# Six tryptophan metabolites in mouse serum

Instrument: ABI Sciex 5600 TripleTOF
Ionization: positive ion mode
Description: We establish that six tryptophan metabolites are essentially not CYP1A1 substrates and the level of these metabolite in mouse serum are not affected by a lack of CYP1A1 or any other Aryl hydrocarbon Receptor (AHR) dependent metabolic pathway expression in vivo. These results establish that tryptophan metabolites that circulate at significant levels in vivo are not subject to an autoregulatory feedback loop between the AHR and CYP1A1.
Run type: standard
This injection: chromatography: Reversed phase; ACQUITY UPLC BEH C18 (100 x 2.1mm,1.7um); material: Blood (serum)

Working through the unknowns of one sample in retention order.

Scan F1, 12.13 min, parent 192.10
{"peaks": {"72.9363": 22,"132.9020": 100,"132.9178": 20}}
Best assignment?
Reads as inorganic or metal-containing ion. A better scan would help confirm this. Estimated probability 0.78.

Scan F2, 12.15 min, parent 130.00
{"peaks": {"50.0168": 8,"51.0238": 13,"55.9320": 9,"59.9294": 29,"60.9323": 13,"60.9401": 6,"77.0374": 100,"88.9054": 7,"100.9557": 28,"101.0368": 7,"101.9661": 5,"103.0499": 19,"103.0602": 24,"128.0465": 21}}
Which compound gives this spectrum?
Reads as inorganic or metal-containing ion. A better scan would help confirm this. Estimated probability 0.78.

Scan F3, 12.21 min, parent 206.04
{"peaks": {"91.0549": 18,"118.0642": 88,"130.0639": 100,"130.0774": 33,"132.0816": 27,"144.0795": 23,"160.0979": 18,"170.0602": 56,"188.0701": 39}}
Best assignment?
Reads as inorganic or metal-containing ion. A better scan would help confirm this. Estimated probability 0.78.

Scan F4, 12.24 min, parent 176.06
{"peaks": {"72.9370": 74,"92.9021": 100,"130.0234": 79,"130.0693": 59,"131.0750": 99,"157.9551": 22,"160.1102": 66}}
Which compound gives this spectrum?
Reads as inorganic or metal-containing ion. A better scan would help confirm this. Estimated probability 0.78.

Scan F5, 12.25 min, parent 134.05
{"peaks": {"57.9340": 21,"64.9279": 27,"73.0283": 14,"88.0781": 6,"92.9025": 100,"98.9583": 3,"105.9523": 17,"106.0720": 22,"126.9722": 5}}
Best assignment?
Reads as inorganic or metal-containing ion. A better scan would help confirm this. Estimated probability 0.78.

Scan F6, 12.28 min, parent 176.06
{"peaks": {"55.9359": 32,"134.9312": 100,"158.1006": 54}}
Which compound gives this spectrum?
Reads as inorganic or metal-containing ion. A better scan would help confirm this. Estimated probability 0.78.

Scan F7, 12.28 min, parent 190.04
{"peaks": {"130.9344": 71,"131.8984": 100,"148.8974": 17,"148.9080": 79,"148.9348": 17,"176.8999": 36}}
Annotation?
Reads as inorganic or metal-containing ion. A better scan would help confirm this. Estimated probability 0.78.

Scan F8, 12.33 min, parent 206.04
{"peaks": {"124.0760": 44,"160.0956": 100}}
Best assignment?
Reads as inorganic or metal-containing ion. A better scan would help confirm this. Estimated probability 0.78.
